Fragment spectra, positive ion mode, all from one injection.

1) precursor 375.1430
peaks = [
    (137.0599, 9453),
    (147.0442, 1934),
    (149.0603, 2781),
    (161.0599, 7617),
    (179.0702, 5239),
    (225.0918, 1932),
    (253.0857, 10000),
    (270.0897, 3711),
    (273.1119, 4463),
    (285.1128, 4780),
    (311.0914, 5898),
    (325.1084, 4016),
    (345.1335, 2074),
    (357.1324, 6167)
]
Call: Ion formula C20H23O7+; adduct and structure open. RT 299 s.
Peak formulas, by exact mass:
  m/z 345.1335 C19H21O6+ loss of CH2O
  m/z 325.1084 C19H17O5+ loss of CH6O2
  m/z 311.0914 C18H15O5+ loss of C2H8O2
  m/z 285.1128 C17H17O4+ loss of C3H6O3
  m/z 270.0897 C16H14O4+•
  m/z 225.0918 C15H13O2+
  m/z 179.0702 C10H11O3+
  m/z 161.0599 C10H9O2+
  m/z 149.0603 C9H9O2+
  m/z 147.0442 C9H7O2+
  m/z 137.0599 C8H9O2+

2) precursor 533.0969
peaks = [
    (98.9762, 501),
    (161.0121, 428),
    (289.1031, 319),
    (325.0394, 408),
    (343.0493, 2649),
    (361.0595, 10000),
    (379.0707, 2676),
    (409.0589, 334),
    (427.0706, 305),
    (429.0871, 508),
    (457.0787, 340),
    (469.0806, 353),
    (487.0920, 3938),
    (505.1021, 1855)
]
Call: Losses from the precursor: CO to 505.1021, CH2O2 to 487.0920. No confident formula. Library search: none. RT 300 s.

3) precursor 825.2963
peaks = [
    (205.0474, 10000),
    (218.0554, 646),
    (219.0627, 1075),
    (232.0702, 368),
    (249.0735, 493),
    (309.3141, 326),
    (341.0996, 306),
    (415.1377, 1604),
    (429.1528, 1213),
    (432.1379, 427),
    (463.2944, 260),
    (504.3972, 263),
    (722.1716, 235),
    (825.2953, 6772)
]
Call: Ion formula probably C40H50NaO17+. RT 302 s.
Peak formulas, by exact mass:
  m/z 825.2953 precursor
  m/z 429.1528 C21H26NaO8+
  m/z 415.1377 C20H24NaO8+
  m/z 249.0735 C11H14NaO5+
  m/z 219.0627 C10H12NaO4+
  m/z 205.0474 C9H10NaO4+

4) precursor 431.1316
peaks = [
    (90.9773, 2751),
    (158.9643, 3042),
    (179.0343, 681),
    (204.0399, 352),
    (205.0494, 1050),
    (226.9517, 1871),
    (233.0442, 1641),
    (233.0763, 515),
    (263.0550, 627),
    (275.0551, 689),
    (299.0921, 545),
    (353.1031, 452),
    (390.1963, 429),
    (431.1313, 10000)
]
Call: Ion formula probably C20H24NaO9+. RT 303 s.

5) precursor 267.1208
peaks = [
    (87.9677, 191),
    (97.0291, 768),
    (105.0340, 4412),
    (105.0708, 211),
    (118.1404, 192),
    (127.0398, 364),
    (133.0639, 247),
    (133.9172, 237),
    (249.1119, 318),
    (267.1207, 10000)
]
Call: Ion formula probably C12H20NaO5+. A better scan would help confirm this. RT 303 s.
Peak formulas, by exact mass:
  m/z 267.1207 precursor
  m/z 127.0398 C6H7O3+
  m/z 105.0708 C8H9+
  m/z 105.0340 C7H5O+
  m/z 97.0291 C5H5O2+

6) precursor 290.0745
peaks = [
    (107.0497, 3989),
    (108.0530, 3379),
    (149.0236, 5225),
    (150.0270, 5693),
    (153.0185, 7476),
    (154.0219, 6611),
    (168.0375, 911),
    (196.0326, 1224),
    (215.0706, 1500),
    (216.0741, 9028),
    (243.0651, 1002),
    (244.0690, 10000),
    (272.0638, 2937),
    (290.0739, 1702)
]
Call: Losses from the precursor: H2O to 272.0638, CH2O2 to 244.0690, C2H2O3 to 216.0741. Low-mass fragments fit 107.0497 C7H7O+. No confident formula. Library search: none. RT 306 s.

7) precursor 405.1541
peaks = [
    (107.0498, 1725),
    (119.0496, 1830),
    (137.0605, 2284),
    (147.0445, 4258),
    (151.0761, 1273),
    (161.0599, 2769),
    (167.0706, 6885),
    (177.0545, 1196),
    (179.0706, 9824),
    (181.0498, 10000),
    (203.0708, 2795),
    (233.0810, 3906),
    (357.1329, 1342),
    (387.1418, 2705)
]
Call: C21H25O8+; most likely C21H24O8 as [M+H]+. No structure assigned. RT 310 s.
Peak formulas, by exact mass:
  m/z 233.0810 C13H13O4+
  m/z 203.0708 C12H11O3+
  m/z 181.0498 C9H9O4+
  m/z 179.0706 C10H11O3+
  m/z 177.0545 C10H9O3+
  m/z 167.0706 C9H11O3+
  m/z 161.0599 C10H9O2+
  m/z 151.0761 C9H11O2+
  m/z 147.0445 C9H7O2+
  m/z 137.0605 C8H9O2+
  m/z 119.0496 C8H7O+
  m/z 107.0498 C7H7O+
Ranked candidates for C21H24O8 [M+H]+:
  COc1cc(C=CCO)ccc1OC(CO)C(=O)c1cc(OC)c(O)c(OC)c1 (in silico) (0.10)
  Nitidanin, COc1cc(C2Oc3cc(C=CCO)cc(OC)c3OC2CO)cc(OC)c1O (0.07)
  COc1cc(O)cc(C2OCC3(O)C(c4cc(OC)c(O)c(OC)c4)OCC23)c1 (0.05)
  not listed (0.78)

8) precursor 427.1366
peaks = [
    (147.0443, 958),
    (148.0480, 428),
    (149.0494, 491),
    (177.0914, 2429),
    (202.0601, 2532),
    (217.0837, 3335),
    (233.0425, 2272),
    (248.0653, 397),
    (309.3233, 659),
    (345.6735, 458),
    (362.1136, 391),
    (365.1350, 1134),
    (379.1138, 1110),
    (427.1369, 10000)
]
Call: Ion formula probably C21H24NaO8+. RT 311 s.
Peak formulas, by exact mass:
  m/z 427.1369 precursor
  m/z 233.0425 C10H10NaO5+
  m/z 217.0837 C11H14NaO3+
  m/z 202.0601 C10H11NaO3+•
  m/z 177.0914 C11H13O2+
  m/z 147.0443 C9H7O2+

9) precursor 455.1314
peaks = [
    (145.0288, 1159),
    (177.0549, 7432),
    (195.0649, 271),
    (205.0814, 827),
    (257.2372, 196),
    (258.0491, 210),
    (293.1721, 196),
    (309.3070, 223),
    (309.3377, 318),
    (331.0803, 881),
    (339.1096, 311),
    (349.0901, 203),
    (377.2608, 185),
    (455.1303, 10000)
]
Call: C22H24NaO9+; most likely C22H24O9 as [M+Na]+. No structure assigned. RT 316 s.
Peak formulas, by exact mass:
  m/z 455.1303 precursor
  m/z 339.1096 C16H19O8+
  m/z 331.0803 C15H16NaO7+
  m/z 177.0549 C10H9O3+
  m/z 145.0288 C9H5O2+

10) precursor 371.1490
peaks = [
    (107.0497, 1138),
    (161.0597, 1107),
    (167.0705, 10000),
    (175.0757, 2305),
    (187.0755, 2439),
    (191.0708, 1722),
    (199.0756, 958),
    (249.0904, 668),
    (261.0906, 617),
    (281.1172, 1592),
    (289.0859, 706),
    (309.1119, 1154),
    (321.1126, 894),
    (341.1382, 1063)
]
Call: Ion formula probably C21H23O6+. RT 320 s.
Peak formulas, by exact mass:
  m/z 321.1126 C20H17O4+ loss of CH6O2
  m/z 199.0756 C13H11O2+
  m/z 191.0708 C11H11O3+
  m/z 187.0755 C12H11O2+
  m/z 175.0757 C11H11O2+
  m/z 167.0705 C9H11O3+
  m/z 161.0597 C10H9O2+
  m/z 107.0497 C7H7O+
Ranked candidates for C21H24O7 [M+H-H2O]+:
  Simulanol, COc1cc(C2Oc3c(OC)cc(C=CCO)cc3C2CO)cc(OC)c1O (0.20)
  not listed (0.80)

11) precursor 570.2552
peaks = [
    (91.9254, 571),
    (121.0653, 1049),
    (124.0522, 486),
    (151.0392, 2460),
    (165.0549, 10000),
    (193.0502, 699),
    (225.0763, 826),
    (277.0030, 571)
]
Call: C27H40NO12+; most likely C27H36O12 as [M+NH4]+. No structure assigned. RT 322 s.
Peak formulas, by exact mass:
  m/z 225.0763 C11H13O5+
  m/z 193.0502 C10H9O4+
  m/z 165.0549 C9H9O3+
  m/z 151.0392 C8H7O3+
  m/z 121.0653 C8H9O+
Ranked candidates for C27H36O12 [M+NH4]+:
  CC=C1C(OC2CC(CO)C(O)C(O)C2O)OC=C(C(=O)OC)C1CC(=O)OCC(OC)c1ccc(O)cc1 (in silico) (0.09)
  CC=C1C(OC2CC(CO)C(O)C(O)C2O)OC=C(C(=O)OC)C1CC(=O)OCCc1ccc(OC)c(O)c1 (in silico) (0.04)
  not listed (0.87)

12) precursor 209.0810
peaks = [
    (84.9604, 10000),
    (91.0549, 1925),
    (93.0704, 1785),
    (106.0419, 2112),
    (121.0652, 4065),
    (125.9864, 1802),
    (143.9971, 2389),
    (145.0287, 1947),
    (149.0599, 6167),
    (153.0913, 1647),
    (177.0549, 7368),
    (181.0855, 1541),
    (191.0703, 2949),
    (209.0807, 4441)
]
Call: Ion formula C11H13O4+; adduct and structure open. RT 325 s.
Peak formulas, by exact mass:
  m/z 209.0807 precursor
  m/z 191.0703 C11H11O3+ loss of H2O
  m/z 177.0549 C10H9O3+ loss of CH4O
  m/z 153.0913 C9H13O2+ loss of C2O2
  m/z 149.0599 C9H9O2+ loss of C2H4O2
  m/z 145.0287 C9H5O2+ loss of C2H8O2
  m/z 121.0652 C8H9O+ loss of C3H4O3
  m/z 106.0419 C7H6O+•
  m/z 93.0704 C7H9+
  m/z 91.0549 C7H7+

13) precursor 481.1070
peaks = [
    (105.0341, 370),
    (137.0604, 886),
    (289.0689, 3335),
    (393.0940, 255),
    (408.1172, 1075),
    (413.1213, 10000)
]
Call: Low-mass fragments fit 137.0604 C8H9O2+. Tentative formulas, best first: C18H22N2NaO12+ (score 0.25, explains 91%). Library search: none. RT 330 s.

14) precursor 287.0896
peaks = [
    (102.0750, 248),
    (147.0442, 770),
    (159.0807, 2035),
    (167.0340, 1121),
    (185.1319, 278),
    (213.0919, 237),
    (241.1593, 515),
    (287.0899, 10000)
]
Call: Ion formula probably C14H16NaO5+. Another ion of the same compound would help confirm this. RT 331 s.
Peak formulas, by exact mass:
  m/z 287.0899 precursor
  m/z 213.0919 C14H13O2+ loss of H3NaO3
  m/z 167.0340 C8H7O4+
  m/z 159.0807 C11H11O+
  m/z 147.0442 C9H7O2+

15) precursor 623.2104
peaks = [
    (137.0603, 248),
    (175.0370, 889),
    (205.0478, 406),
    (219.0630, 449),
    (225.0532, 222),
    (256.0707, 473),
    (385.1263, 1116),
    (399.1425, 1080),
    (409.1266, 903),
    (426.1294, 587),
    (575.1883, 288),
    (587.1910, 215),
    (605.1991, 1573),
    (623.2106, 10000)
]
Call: C31H36NaO12+; most likely C31H36O12 as [M+Na]+. No structure assigned. RT 331 s.
Peak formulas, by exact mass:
  m/z 623.2106 precursor
  m/z 426.1294 C21H23NaO8+•
  m/z 409.1266 C21H22NaO7+
  m/z 399.1425 C20H24NaO7+
  m/z 385.1263 C19H22NaO7+
  m/z 256.0707 C13H13NaO4+•
  m/z 225.0532 C12H10NaO3+
  m/z 219.0630 C10H12NaO4+
  m/z 205.0478 C9H10NaO4+
  m/z 175.0370 C8H8NaO3+
  m/z 137.0603 C8H9O2+
Ranked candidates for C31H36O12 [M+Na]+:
  COc1cc(C(O)C(CO)Oc2c(OC)cc(C3Oc4c(OC)cc(C=CCO)cc4C3(O)CO)cc2OC)ccc1O (in silico) (0.12)
  COc1cc(C(O)C(CO)Oc2ccc(C3OCC(C(=O)c4cc(OC)c(O)c(OC)c4)C3CO)cc2OC)ccc1O (in silico) (0.03)
  not listed (0.85)

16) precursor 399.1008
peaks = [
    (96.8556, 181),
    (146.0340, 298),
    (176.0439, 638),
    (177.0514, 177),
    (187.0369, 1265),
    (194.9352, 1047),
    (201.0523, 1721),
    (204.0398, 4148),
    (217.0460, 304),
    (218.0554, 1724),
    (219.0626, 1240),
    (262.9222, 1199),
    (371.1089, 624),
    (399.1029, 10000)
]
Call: Tentative formulas, best first: C14H20N2NaO10+ (score 0.11, explains 67%). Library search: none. RT 334 s.

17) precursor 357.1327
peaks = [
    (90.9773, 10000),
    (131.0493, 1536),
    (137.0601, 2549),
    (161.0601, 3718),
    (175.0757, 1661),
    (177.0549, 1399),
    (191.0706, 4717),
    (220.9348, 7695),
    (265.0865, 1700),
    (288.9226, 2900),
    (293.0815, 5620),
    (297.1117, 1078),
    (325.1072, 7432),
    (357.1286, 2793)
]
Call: Losses from the precursor: CH4O to 325.1072, C2H4O2 to 297.1117. No confident formula. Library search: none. RT 335 s.

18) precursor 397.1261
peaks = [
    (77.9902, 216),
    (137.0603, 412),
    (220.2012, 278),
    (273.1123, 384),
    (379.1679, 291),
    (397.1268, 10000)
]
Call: C20H22NaO7+; most likely C20H22O7 as [M+Na]+. No structure assigned. RT 337 s.
Peak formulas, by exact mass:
  m/z 397.1268 precursor
  m/z 273.1123 C16H17O4+
  m/z 137.0603 C8H9O2+
Ranked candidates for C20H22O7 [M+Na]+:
  Nortrachelogenin, COc1cc(CC2COC(=O)C2(O)Cc2ccc(O)c(OC)c2)ccc1O (0.38)
  COc1ccc(CC2COc3c(OC)c(O)c(C)c(OC)c3C2=O)c(O)c1 (0.07)
  not listed (0.55)

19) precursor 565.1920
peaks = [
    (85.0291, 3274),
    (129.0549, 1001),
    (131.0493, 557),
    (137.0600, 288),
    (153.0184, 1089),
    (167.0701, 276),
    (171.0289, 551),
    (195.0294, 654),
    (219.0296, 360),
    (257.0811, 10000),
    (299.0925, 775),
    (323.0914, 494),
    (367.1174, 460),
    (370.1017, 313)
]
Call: [M+H]+ of C27H32O13; a weak lead is CC1OC(OCC2OC(Oc3cc(O)c4c(c3)OC(c3ccccc3)CC4=O)C(O)C(O)C2O)C(O)C(O)C1O or something close to it. Likely class: Flavonoids. RT 338 s.
Peak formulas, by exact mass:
  m/z 323.0914 C19H15O5+
  m/z 299.0925 C17H15O5+
  m/z 257.0811 C15H13O4+
  m/z 195.0294 C9H7O5+
  m/z 171.0289 C7H7O5+
  m/z 153.0184 C7H5O4+
  m/z 131.0493 C9H7O+
  m/z 129.0549 C6H9O3+
  m/z 85.0291 C4H5O2+
Ranked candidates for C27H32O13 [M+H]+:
  CC1OC(OCC2OC(Oc3cc(O)c4c(c3)OC(c3ccccc3)CC4=O)C(O)C(O)C2O)C(O)C(O)C1O (0.33)
  Pinocembrin 7-rhamnosylglucoside, CC1OC(OC2C(Oc3cc(O)c4c(c3)OC(c3ccccc3)CC4=O)OC(CO)C(O)C2O)C(O)C(O)C1O (0.11)
  not listed (0.56)

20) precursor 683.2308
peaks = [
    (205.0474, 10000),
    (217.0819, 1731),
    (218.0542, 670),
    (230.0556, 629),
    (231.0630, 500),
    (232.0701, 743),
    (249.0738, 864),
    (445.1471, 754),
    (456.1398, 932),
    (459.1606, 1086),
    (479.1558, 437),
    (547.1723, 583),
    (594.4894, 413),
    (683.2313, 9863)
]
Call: C33H40NaO14+; most likely C33H40O14 as [M+Na]+. No structure assigned. A better scan would help confirm this. RT 341 s.
Peak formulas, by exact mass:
  m/z 683.2313 precursor
  m/z 479.1558 C23H27O11+
  m/z 445.1471 C21H26NaO9+
  m/z 249.0738 C11H14NaO5+
  m/z 231.0630 C11H12NaO4+
  m/z 205.0474 C9H10NaO4+

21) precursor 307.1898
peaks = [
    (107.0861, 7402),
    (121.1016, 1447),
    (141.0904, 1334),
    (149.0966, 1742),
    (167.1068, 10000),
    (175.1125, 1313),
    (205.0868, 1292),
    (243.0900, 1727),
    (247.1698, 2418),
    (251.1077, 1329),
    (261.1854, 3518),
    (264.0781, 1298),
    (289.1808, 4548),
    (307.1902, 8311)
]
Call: Ion formula probably C18H27O4+. RT 342 s.
Peak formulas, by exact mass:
  m/z 307.1902 precursor
  m/z 289.1808 C18H25O3+ loss of H2O
  m/z 261.1854 C17H25O2+ loss of CH2O2
  m/z 247.1698 C16H23O2+ loss of C2H4O2
  m/z 205.0868 C12H13O3+
  m/z 175.1125 C12H15O+
  m/z 167.1068 C10H15O2+
  m/z 149.0966 C10H13O+
  m/z 121.1016 C9H13+
  m/z 107.0861 C8H11+

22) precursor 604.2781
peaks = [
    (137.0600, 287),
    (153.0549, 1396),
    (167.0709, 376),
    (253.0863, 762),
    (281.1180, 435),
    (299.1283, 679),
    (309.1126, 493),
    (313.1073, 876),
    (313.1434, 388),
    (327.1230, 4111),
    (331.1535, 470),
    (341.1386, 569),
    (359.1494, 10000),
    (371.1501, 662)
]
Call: Ion formula probably C31H42NO11+. Another ion of the same compound would help confirm this. RT 343 s.
Peak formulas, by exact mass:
  m/z 371.1501 C21H23O6+
  m/z 359.1494 C20H23O6+
  m/z 341.1386 C20H21O5+
  m/z 327.1230 C19H19O5+
  m/z 313.1073 C18H17O5+
  m/z 309.1126 C19H17O4+
  m/z 299.1283 C18H19O4+
  m/z 281.1180 C18H17O3+
  m/z 253.0863 C16H13O3+
  m/z 153.0549 C8H9O3+

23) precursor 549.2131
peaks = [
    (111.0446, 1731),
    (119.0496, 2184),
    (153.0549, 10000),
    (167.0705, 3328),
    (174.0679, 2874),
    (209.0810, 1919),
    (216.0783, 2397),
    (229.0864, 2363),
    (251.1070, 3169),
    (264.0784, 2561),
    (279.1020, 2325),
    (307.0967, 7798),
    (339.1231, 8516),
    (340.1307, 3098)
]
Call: Ion formula probably C31H33O9+. RT 343 s.
Peak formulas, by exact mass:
  m/z 340.1307 C20H20O5+•
  m/z 339.1231 C20H19O5+
  m/z 307.0967 C19H15O4+
  m/z 279.1020 C18H15O3+
  m/z 264.0784 C17H12O3+•
  m/z 251.1070 C17H15O2+
  m/z 229.0864 C14H13O3+
  m/z 216.0783 C13H12O3+•
  m/z 209.0810 C11H13O4+
  m/z 174.0679 C11H10O2+•
  m/z 167.0705 C9H11O3+
  m/z 153.0549 C8H9O3+
  m/z 119.0496 C8H7O+
  m/z 111.0446 C6H7O2+

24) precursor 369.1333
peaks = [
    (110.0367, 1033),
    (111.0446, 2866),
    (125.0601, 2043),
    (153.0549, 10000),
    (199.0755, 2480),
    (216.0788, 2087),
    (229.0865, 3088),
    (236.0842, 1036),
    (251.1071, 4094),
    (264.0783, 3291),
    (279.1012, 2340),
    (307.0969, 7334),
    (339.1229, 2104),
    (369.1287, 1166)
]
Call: C21H21O6+; most likely C21H20O6 as [M+H]+. No structure assigned. RT 343 s.
Peak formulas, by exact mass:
  m/z 339.1229 C20H19O5+ loss of CH2O
  m/z 307.0969 C19H15O4+ loss of C2H6O2
  m/z 264.0783 C17H12O3+•
  m/z 251.1071 C17H15O2+
  m/z 236.0842 C16H12O2+•
  m/z 229.0865 C14H13O3+
  m/z 216.0788 C13H12O3+•
  m/z 199.0755 C13H11O2+
  m/z 153.0549 C8H9O3+
  m/z 125.0601 C7H9O2+
  m/z 111.0446 C6H7O2+
  m/z 110.0367 C6H6O2+•

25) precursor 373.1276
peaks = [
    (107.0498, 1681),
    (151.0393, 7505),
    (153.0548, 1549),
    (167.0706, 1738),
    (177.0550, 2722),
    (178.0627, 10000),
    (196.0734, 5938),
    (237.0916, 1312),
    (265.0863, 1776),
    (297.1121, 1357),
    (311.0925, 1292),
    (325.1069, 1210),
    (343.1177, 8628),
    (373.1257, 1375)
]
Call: C20H21O7+; most likely C20H20O7 as [M+H]+. No structure assigned. RT 344 s.
Peak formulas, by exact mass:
  m/z 373.1257 precursor
  m/z 343.1177 C19H19O6+ loss of CH2O
  m/z 311.0925 C18H15O5+ loss of C2H6O2
  m/z 265.0863 C17H13O3+
  m/z 237.0916 C16H13O2+
  m/z 196.0734 C10H12O4+•
  m/z 178.0627 C10H10O3+•
  m/z 177.0550 C10H9O3+
  m/z 167.0706 C9H11O3+
  m/z 153.0548 C8H9O3+
  m/z 151.0393 C8H7O3+
  m/z 107.0498 C7H7O+
Ranked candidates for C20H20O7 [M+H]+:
  COc1cc(C(=O)C(CO)Oc2ccc(C=CC=O)cc2OC)ccc1O (in silico) (0.18)
  not listed (0.82)

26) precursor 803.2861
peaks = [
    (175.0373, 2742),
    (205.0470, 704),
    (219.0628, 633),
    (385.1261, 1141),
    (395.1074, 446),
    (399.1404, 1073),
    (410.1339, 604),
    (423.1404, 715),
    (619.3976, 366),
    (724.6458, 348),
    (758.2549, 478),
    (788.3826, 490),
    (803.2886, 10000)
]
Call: C41H48NaO15+; most likely C41H48O15 as [M+Na]+. No structure assigned. RT 345 s.
Peak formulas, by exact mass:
  m/z 803.2886 precursor
  m/z 758.2549 C39H43NaO14+•
  m/z 423.1404 C31H19O2+
  m/z 410.1339 C21H23NaO7+•
  m/z 399.1404 C29H19O2+
  m/z 395.1074 C29H15O2+
  m/z 385.1261 C19H22NaO7+
  m/z 219.0628 C10H12NaO4+
  m/z 205.0470 C9H10NaO4+
  m/z 175.0373 C8H8NaO3+
Ranked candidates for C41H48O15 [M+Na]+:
  COc1cc(C(O)C(CO)Oc2ccc(C(O)C(CO)Oc3c(OC)cc(C4Oc5c(OC)cc(C=CCO)cc5C4CO)cc3OC)cc2OC)ccc1O (in silico) (0.21)
  not listed (0.79)

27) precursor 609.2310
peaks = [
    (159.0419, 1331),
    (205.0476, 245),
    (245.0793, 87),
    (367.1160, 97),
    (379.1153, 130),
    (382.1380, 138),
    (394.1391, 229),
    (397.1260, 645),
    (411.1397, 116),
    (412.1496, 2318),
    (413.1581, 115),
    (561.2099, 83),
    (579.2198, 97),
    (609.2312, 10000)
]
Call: [M+Na]+ of C31H38O11; a weak lead is COc1cc(CC2COC(c3cc(OC)c(OC(CO)C(O)c4ccc(O)c(OC)c4)c(OC)c3)C2CO)ccc1O or something close to it. RT 346 s.
Peak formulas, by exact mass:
  m/z 609.2312 precursor
  m/z 413.1581 C21H26NaO7+
  m/z 412.1496 C21H25NaO7+•
  m/z 397.1260 C20H22NaO7+
  m/z 379.1153 C20H20NaO6+
  m/z 367.1160 C19H20NaO6+
  m/z 205.0476 C9H10NaO4+
  m/z 159.0419 C8H8NaO2+
Ranked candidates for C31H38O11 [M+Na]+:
  COc1cc(CC2COC(c3cc(OC)c(OC(CO)C(O)c4ccc(O)c(OC)c4)c(OC)c3)C2CO)ccc1O (0.25)
  COc1cc(C(O)C(CO)Oc2c(OC)cc(C3Oc4c(OC)cc(CCCO)cc4C3CO)cc2OC)ccc1O (0.24)
  not listed (0.51)

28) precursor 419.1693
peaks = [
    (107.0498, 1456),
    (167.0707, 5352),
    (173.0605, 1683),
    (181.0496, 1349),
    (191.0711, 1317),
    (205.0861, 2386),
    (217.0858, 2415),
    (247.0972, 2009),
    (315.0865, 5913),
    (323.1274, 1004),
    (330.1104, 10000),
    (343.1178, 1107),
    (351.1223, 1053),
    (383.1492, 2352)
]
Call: Tentatively syringaresinol, COc1cc(C2OCC3C(c4cc(OC)c(O)c(OC)c4)OCC23)cc(OC)c1O (C22H26O8, [M+H]+). RT 347 s.
Peak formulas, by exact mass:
  m/z 383.1492 C22H23O6+ loss of 2 H2O
  m/z 343.1178 C19H19O6+ loss of C3H8O2
  m/z 330.1104 C18H18O6+•
  m/z 315.0865 C17H15O6+
  m/z 247.0972 C14H15O4+
  m/z 217.0858 C13H13O3+
  m/z 205.0861 C12H13O3+
  m/z 191.0711 C11H11O3+
  m/z 181.0496 C9H9O4+
  m/z 173.0605 C11H9O2+
  m/z 167.0707 C9H11O3+
  m/z 107.0498 C7H7O+
Ranked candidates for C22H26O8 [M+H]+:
  syringaresinol, COc1cc(C2OCC3C(c4cc(OC)c(O)c(OC)c4)OCC23)cc(OC)c1O (0.66)
  not listed (0.34)

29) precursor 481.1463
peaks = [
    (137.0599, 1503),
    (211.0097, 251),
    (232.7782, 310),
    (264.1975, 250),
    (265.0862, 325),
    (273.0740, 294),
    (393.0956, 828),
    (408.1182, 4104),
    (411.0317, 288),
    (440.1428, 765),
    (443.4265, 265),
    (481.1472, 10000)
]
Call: Tentative formulas, best first: C21H25N2O11+ (score 0.53, explains 70%); C22H29N2O6S2+ (score 0.26, explains 72%). The first would be C21H24N2O11 as [M+H]+. Under C21H25N2O11+: main product ions: 393.0956 C17H17N2O9+, 265.0862 C17H13O3+, 211.0097 C5H7O9+, 137.0599 C8H9O2+. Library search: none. RT 349 s.

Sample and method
Source: Mus musculus
MS platform: Q Exactive
Method: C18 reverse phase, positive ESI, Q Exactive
Extract: methanol-water (4:1)
Material: feces
Health: healthy
Dataset: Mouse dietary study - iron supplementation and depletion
